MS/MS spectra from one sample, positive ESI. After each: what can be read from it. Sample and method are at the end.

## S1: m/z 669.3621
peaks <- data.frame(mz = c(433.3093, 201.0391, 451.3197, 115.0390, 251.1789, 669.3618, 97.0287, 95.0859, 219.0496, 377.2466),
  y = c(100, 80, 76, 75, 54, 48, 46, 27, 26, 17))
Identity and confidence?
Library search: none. Ranked ion formulas (unconfirmed): C38H53O10+, score 0.59; C31H58O13P+, score 0.14. If right, neutral C38H52O10, [M+H]+. Under C38H53O10+: peaks explained: 451.3197 C30H43O3+, 433.3093 C30H41O2+, 377.2466 C26H33O2+, 251.1789 C19H23+, 219.0496 C8H11O7+, 201.0391 C8H9O6+, 115.0390 C5H7O3+, 97.0287 C5H5O2+, 95.0859 C7H11+. Retention 7.4 min.

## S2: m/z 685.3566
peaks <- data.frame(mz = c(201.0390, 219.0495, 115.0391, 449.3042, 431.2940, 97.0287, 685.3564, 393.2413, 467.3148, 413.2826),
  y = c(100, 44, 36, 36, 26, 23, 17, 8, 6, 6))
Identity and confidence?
Ion formula probably C36H54NaO11+. This scan alone may not settle the call. Confidence 0.55. Retention 7.4 min.
Peaks:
97.0287 = C5H5O2+
115.0391 = C5H7O3+
201.0390 = C8H9O6+
219.0495 = C8H11O7+
413.2826 = C28H38NaO+
685.3564 = precursor

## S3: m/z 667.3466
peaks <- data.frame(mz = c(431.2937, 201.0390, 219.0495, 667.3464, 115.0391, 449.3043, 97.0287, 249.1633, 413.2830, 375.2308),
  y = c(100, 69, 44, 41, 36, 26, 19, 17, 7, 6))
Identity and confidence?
Ion formula probably C36H52NaO10+. Confidence 0.53. Retention 7.4 min.
Peaks:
97.0287 = C5H5O2+
115.0391 = C5H7O3+
201.0390 = C8H9O6+
219.0495 = C8H11O7+
249.1633 = C19H21+
667.3464 = precursor

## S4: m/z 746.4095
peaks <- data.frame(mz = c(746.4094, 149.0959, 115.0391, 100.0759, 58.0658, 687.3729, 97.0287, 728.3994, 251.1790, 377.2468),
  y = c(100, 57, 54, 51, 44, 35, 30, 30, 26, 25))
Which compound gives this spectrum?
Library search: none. Ranked ion formulas (unconfirmed): C33H65NO15P+, score 0.56; C40H60NO12+, score 0.37. Under C33H65NO15P+: assigned ions: 728.3994 C33H63NO14P+, 687.3729 C31H60O14P+, 251.1790 C19H23+, 149.0959 C10H13O+, 115.0391 C5H7O3+, 100.0759 C5H10NO+, 97.0287 C5H5O2+, 58.0658 C3H8N+. Neutral losses: H2O to 728.3994. Retention 7.4 min.

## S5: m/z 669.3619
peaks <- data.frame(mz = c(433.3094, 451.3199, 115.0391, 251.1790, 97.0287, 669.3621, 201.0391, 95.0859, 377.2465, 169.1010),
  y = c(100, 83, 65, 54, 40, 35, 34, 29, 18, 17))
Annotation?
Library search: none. Ranked ion formulas (unconfirmed): C38H53O10+, score 0.59; C31H58O13P+, score 0.23. If right, neutral C38H52O10, [M+H]+. Under C38H53O10+: fragment formulas: 451.3199 C30H43O3+, 433.3094 C30H41O2+, 377.2465 C26H33O2+, 251.1790 C19H23+, 201.0391 C8H9O6+, 169.1010 C13H13+, 115.0391 C5H7O3+, 97.0287 C5H5O2+, 95.0859 C7H11+. Retention 7.4 min.

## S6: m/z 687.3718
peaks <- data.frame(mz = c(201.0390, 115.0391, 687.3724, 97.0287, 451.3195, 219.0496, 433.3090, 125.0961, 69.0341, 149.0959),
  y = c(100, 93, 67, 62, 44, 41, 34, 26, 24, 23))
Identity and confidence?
Ion formula probably C38H55O11+. Confidence 0.76. Retention 7.4 min.
Peaks:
69.0341 = C4H5O+
97.0287 = C5H5O2+
115.0391 = C5H7O3+
149.0959 = C10H13O+
201.0390 = C8H9O6+
219.0496 = C8H11O7+
433.3090 = C30H41O2+
451.3195 = C30H43O3+
687.3724 = precursor

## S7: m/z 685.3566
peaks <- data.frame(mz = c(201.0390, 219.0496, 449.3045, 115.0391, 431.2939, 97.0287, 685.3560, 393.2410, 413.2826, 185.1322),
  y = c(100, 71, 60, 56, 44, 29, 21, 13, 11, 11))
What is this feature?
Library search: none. Ranked ion formulas (unconfirmed): C38H53O11+, score 0.75. If right, neutral C38H52O11, [M+H]+. Under C38H53O11+: fragment formulas: 449.3045 C30H41O3+, 431.2939 C30H39O2+, 413.2826 C30H37O+, 393.2410 C26H33O3+, 219.0496 C8H11O7+, 201.0390 C8H9O6+, 185.1322 C14H17+, 115.0391 C5H7O3+, 97.0287 C5H5O2+. Retention 7.4 min.

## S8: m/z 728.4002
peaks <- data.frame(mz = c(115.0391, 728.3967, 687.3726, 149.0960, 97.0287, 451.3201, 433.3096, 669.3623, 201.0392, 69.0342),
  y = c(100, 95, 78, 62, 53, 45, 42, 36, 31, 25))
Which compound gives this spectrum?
Ion formula probably C40H58NO11+. Another ion of the same compound would help confirm this. Confidence 0.73. Retention 7.4 min.
Peaks:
69.0342 = C4H5O+
97.0287 = C5H5O2+
115.0391 = C5H7O3+
149.0960 = C10H13O+
201.0392 = C8H9O6+
433.3096 = C30H41O2+
451.3201 = C30H43O3+
669.3623 = C38H53O10+
687.3726 = C38H55O11+
728.3967 = precursor

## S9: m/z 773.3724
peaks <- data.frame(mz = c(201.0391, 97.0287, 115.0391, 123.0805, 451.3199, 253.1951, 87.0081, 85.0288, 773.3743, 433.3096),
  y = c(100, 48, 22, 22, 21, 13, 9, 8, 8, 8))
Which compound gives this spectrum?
Ion formula probably C39H58NaO14+. Another ion of the same compound would help confirm this. Confidence 0.71. Retention 7.4 min.
Peaks:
85.0288 = C4H5O2+
87.0081 = C3H3O3+
97.0287 = C5H5O2+
115.0391 = C5H7O3+
123.0805 = C8H11O+
201.0391 = C8H9O6+
253.1951 = C19H25+
773.3743 = precursor

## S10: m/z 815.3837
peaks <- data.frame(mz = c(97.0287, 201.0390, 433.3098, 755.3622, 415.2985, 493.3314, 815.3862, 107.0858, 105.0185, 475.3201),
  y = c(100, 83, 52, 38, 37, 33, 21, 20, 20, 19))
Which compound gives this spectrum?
Ion formula probably C41H60NaO15+. Another ion of the same compound would help confirm this. Confidence 0.84. Retention 7.4 min.
Peaks:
97.0287 = C5H5O2+
105.0185 = C3H5O4+
107.0858 = C8H11+
201.0390 = C8H9O6+
755.3622 = C39H56NaO13+
815.3862 = precursor

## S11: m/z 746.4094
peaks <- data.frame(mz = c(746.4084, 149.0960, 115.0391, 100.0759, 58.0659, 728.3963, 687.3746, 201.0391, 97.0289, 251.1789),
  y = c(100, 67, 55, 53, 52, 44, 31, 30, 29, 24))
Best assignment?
Ion formula probably C40H60NO12+. Another ion of the same compound would help confirm this. Confidence 0.58. Retention 7.4 min.
Peaks:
97.0289 = C5H5O2+
115.0391 = C5H7O3+
149.0960 = C10H13O+
201.0391 = C8H9O6+
251.1789 = C19H23+
687.3746 = C38H55O11+
746.4084 = precursor

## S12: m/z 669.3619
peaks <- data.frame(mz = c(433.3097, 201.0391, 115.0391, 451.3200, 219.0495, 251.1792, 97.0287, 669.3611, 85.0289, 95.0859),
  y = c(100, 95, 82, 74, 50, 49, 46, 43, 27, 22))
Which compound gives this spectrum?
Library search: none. Ranked ion formulas (unconfirmed): C31H58O13P+, score 0.22. Fragments with one fitting formula: 115.0391 C5H7O3+, 97.0287 C5H5O2+, 95.0859 C7H11+, 85.0289 C4H5O2+. Retention 7.4 min.

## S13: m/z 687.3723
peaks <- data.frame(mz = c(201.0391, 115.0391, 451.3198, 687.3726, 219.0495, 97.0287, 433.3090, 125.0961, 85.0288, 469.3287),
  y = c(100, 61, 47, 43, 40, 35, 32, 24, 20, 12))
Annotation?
Ion formula probably C38H55O11+. Confidence 0.76. Retention 7.4 min.
Peaks:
85.0288 = C4H5O2+
97.0287 = C5H5O2+
115.0391 = C5H7O3+
201.0391 = C8H9O6+
219.0495 = C8H11O7+
433.3090 = C30H41O2+
451.3198 = C30H43O3+
687.3726 = precursor

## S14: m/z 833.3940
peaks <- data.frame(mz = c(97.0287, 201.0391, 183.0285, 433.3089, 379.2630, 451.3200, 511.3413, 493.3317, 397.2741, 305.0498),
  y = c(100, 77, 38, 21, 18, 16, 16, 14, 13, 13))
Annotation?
Ion C43H61O16+, likely [M+H]+ of C43H60O16; structure open. Confidence 0.85. Retention 7.4 min.
Peaks:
97.0287 = C5H5O2+
183.0285 = C8H7O5+
201.0391 = C8H9O6+
305.0498 = C11H13O10+
379.2630 = C26H35O2+
397.2741 = C26H37O3+
433.3089 = C30H41O2+
451.3200 = C30H43O3+
493.3317 = C32H45O4+
511.3413 = C32H47O5+

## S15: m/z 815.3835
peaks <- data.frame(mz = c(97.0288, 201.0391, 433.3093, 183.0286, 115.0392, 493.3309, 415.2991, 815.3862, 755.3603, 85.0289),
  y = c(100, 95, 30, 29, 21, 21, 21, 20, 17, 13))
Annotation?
Ion formula probably C41H60NaO15+. Another ion of the same compound would help confirm this. Confidence 0.74. Retention 7.4 min.
Peaks:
85.0289 = C4H5O2+
97.0288 = C5H5O2+
115.0392 = C5H7O3+
183.0286 = C8H7O5+
201.0391 = C8H9O6+
755.3603 = C39H56NaO13+
815.3862 = precursor

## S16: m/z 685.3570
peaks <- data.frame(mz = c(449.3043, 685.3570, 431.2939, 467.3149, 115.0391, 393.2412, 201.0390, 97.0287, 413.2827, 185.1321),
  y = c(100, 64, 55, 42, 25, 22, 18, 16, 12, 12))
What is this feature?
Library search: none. Ranked ion formulas (unconfirmed): C38H53O11+, score 0.81. If right, neutral C38H52O11, [M+H]+. Under C38H53O11+: assigned ions: 467.3149 C30H43O4+, 449.3043 C30H41O3+, 431.2939 C30H39O2+, 413.2827 C30H37O+, 393.2412 C26H33O3+, 201.0390 C8H9O6+, 185.1321 C14H17+, 115.0391 C5H7O3+, 97.0287 C5H5O2+. Retention 7.4 min.

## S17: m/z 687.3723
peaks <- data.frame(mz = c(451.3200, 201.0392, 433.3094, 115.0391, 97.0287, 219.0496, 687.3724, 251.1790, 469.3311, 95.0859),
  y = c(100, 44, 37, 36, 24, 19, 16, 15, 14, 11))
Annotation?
Ion formula probably C38H55O11+. Confidence 0.76. Retention 7.4 min.
Peaks:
95.0859 = C7H11+
97.0287 = C5H5O2+
115.0391 = C5H7O3+
201.0392 = C8H9O6+
219.0496 = C8H11O7+
251.1790 = C19H23+
433.3094 = C30H41O2+
451.3200 = C30H43O3+
469.3311 = C30H45O4+
687.3724 = precursor

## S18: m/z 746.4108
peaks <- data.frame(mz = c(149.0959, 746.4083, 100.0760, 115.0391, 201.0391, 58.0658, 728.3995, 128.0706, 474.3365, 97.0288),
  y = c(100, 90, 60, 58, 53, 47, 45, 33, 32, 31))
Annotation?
Ion formula probably C40H60NO12+. Another ion of the same compound would help confirm this. Confidence 0.67. Retention 7.4 min.
Peaks:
97.0288 = C5H5O2+
115.0391 = C5H7O3+
149.0959 = C10H13O+
201.0391 = C8H9O6+
474.3365 = C32H44NO2+
728.3995 = C40H58NO11+
746.4083 = precursor

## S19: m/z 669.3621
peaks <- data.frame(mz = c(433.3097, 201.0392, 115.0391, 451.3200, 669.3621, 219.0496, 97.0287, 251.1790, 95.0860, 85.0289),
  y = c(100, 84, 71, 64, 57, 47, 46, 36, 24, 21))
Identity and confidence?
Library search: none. Ranked ion formulas (unconfirmed): C38H53O10+, score 0.58; C31H58O13P+, score 0.21. If right, neutral C38H52O10, [M+H]+. Under C38H53O10+: assigned ions: 451.3200 C30H43O3+, 433.3097 C30H41O2+, 251.1790 C19H23+, 219.0496 C8H11O7+, 201.0392 C8H9O6+, 115.0391 C5H7O3+, 97.0287 C5H5O2+, 95.0860 C7H11+, 85.0289 C4H5O2+. Retention 7.4 min.

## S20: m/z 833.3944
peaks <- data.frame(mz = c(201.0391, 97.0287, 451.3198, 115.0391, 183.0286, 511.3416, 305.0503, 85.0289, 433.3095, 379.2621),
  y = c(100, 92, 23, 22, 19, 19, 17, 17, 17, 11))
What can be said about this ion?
Ion C43H61O16+, likely [M+H]+ of C43H60O16; structure open. Confidence 0.85. Retention 7.4 min.
Peaks:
85.0289 = C4H5O2+
97.0287 = C5H5O2+
115.0391 = C5H7O3+
183.0286 = C8H7O5+
201.0391 = C8H9O6+
305.0503 = C11H13O10+
379.2621 = C26H35O2+
433.3095 = C30H41O2+
451.3198 = C30H43O3+
511.3416 = C32H47O5+

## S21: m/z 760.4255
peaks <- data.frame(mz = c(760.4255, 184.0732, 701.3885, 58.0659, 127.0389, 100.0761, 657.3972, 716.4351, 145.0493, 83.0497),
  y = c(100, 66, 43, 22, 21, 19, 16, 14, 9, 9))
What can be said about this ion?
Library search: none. Formula: undetermined. Neutral losses: CO2 to 716.4351. Fragments with one fitting formula: 100.0761 C5H10NO+, 83.0497 C5H7O+, 58.0659 C3H8N+. Retention 7.4 min.

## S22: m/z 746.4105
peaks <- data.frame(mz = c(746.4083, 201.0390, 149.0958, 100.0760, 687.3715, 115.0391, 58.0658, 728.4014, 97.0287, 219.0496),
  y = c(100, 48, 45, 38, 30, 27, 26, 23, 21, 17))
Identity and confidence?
Ion formula probably C40H60NO12+. Another ion of the same compound would help confirm this. Confidence 0.72. Retention 7.5 min.
Peaks:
97.0287 = C5H5O2+
115.0391 = C5H7O3+
149.0958 = C10H13O+
201.0390 = C8H9O6+
219.0496 = C8H11O7+
687.3715 = C38H55O11+
728.4014 = C40H58NO11+
746.4083 = precursor

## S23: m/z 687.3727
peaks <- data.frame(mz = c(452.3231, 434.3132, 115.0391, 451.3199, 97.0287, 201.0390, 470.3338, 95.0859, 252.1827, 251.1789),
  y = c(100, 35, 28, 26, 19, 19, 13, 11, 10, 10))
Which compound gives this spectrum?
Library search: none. Formula: undetermined. Fragments with one fitting formula: 115.0391 C5H7O3+, 97.0287 C5H5O2+, 95.0859 C7H11+. Retention 7.5 min.

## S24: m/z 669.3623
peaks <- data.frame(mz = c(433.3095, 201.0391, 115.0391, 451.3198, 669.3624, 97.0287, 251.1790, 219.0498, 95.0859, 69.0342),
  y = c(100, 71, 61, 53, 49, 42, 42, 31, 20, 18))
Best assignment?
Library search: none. Ranked ion formulas (unconfirmed): C38H53O10+, score 0.66. If right, neutral C38H52O10, [M+H]+. Under C38H53O10+: peaks explained: 451.3198 C30H43O3+, 433.3095 C30H41O2+, 251.1790 C19H23+, 219.0498 C8H11O7+, 201.0391 C8H9O6+, 115.0391 C5H7O3+, 97.0287 C5H5O2+, 95.0859 C7H11+, 69.0342 C4H5O+. Retention 7.5 min.

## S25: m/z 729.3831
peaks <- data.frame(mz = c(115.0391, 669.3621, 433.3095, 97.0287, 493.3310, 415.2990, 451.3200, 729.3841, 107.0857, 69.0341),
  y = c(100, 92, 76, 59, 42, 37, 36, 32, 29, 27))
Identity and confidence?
Ion formula probably C40H57O12+. Confidence 0.79. Retention 7.5 min.
Peaks:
69.0341 = C4H5O+
97.0287 = C5H5O2+
107.0857 = C8H11+
115.0391 = C5H7O3+
415.2990 = C30H39O+
433.3095 = C30H41O2+
451.3200 = C30H43O3+
493.3310 = C32H45O4+
669.3621 = C38H53O10+
729.3841 = precursor

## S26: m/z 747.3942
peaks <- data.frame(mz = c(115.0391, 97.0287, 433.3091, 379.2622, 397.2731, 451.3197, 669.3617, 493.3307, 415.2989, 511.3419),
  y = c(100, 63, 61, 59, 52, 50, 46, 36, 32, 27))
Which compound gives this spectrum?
Ion C40H59O13+, likely [M+H]+ of C40H58O13; structure open. Likely class: Steroids and steroid derivatives. Confidence 0.85. Retention 7.5 min.
Peaks:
97.0287 = C5H5O2+
115.0391 = C5H7O3+
379.2622 = C26H35O2+
397.2731 = C26H37O3+
415.2989 = C30H39O+
433.3091 = C30H41O2+
451.3197 = C30H43O3+
493.3307 = C32H45O4+
511.3419 = C32H47O5+
669.3617 = C38H53O10+

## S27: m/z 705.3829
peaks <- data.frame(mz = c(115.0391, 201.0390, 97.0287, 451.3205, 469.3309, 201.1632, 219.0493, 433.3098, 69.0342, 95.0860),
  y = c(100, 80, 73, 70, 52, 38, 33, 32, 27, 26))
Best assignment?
Ion formula probably C38H57O12+. Confidence 0.76. Retention 7.5 min.
Peaks:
69.0342 = C4H5O+
95.0860 = C7H11+
97.0287 = C5H5O2+
115.0391 = C5H7O3+
201.0390 = C8H9O6+
201.1632 = C15H21+
219.0493 = C8H11O7+
433.3098 = C30H41O2+
451.3205 = C30H43O3+
469.3309 = C30H45O4+

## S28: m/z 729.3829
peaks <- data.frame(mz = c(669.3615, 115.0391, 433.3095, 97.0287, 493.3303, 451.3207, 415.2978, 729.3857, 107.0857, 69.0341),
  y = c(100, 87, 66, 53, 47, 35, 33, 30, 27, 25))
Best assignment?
Ion formula probably C40H57O12+. Confidence 0.79. Retention 7.5 min.
Peaks:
69.0341 = C4H5O+
97.0287 = C5H5O2+
107.0857 = C8H11+
115.0391 = C5H7O3+
415.2978 = C30H39O+
433.3095 = C30H41O2+
451.3207 = C30H43O3+
493.3303 = C32H45O4+
669.3615 = C38H53O10+
729.3857 = precursor

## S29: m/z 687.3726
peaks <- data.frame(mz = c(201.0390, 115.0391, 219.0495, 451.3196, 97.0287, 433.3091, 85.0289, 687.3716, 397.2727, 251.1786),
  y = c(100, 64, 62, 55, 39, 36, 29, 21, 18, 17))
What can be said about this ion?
Ion formula probably C38H55O11+. Confidence 0.76. Retention 7.5 min.
Peaks:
85.0289 = C4H5O2+
97.0287 = C5H5O2+
115.0391 = C5H7O3+
201.0390 = C8H9O6+
219.0495 = C8H11O7+
251.1786 = C19H23+
397.2727 = C26H37O3+
433.3091 = C30H41O2+
451.3196 = C30H43O3+
687.3716 = precursor

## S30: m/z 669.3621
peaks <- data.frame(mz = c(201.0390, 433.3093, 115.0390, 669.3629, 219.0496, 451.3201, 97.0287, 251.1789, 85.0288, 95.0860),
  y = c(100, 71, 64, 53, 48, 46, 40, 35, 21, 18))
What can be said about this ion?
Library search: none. Ranked ion formulas (unconfirmed): C38H53O10+, score 0.58. If right, neutral C38H52O10, [M+H]+. Under C38H53O10+: fragments: 451.3201 C30H43O3+, 433.3093 C30H41O2+, 251.1789 C19H23+, 219.0496 C8H11O7+, 201.0390 C8H9O6+, 115.0390 C5H7O3+, 97.0287 C5H5O2+, 95.0860 C7H11+, 85.0288 C4H5O2+. Retention 7.5 min.

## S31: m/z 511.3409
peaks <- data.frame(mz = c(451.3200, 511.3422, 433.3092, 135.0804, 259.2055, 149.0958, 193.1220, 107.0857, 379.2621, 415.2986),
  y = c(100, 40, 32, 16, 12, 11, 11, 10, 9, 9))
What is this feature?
The ion is C32H47O5+. This scan alone may not settle the call. Confidence 0.94. Retention 7.5 min.
Peaks:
107.0857 = C8H11+
135.0804 = C9H11O+
149.0958 = C10H13O+
193.1220 = C12H17O2+
259.2055 = C18H27O+
379.2621 = C26H35O2+
415.2986 = C30H39O+
433.3092 = C30H41O2+
451.3200 = C30H43O3+
511.3422 = precursor

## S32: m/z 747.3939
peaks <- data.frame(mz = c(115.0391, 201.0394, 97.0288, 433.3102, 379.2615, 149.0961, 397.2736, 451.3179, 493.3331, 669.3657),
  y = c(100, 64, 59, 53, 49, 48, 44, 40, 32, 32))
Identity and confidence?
Ion C40H59O13+, likely [M+H]+ of C40H58O13; structure open. Likely class: Steroids and steroid derivatives. Confidence 0.82. Retention 7.5 min.
Peaks:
97.0288 = C5H5O2+
115.0391 = C5H7O3+
149.0961 = C10H13O+
201.0394 = C8H9O6+
397.2736 = C26H37O3+
433.3102 = C30H41O2+
493.3331 = C32H45O4+
669.3657 = C38H53O10+

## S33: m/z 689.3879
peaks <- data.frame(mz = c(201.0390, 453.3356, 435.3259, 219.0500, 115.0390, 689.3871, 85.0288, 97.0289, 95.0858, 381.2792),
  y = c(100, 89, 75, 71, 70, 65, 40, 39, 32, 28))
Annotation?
Ion formula probably C38H57O11+. Confidence 0.51. Retention 7.5 min.
Peaks:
85.0288 = C4H5O2+
95.0858 = C7H11+
97.0289 = C5H5O2+
115.0390 = C5H7O3+
201.0390 = C8H9O6+
219.0500 = C8H11O7+
381.2792 = C26H37O2+
435.3259 = C30H43O2+
453.3356 = C30H45O3+
689.3871 = precursor

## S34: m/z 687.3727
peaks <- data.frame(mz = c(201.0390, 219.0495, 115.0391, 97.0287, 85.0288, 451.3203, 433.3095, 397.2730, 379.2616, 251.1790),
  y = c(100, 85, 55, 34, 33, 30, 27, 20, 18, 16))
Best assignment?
Ion formula probably C38H55O11+. Confidence 0.76. Retention 7.5 min.
Peaks:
85.0288 = C4H5O2+
97.0287 = C5H5O2+
115.0391 = C5H7O3+
201.0390 = C8H9O6+
219.0495 = C8H11O7+
251.1790 = C19H23+
379.2616 = C26H35O2+
397.2730 = C26H37O3+
433.3095 = C30H41O2+
451.3203 = C30H43O3+

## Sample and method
Species: Actaea racemosa
Acquired on: Orbitrap Fusion
Study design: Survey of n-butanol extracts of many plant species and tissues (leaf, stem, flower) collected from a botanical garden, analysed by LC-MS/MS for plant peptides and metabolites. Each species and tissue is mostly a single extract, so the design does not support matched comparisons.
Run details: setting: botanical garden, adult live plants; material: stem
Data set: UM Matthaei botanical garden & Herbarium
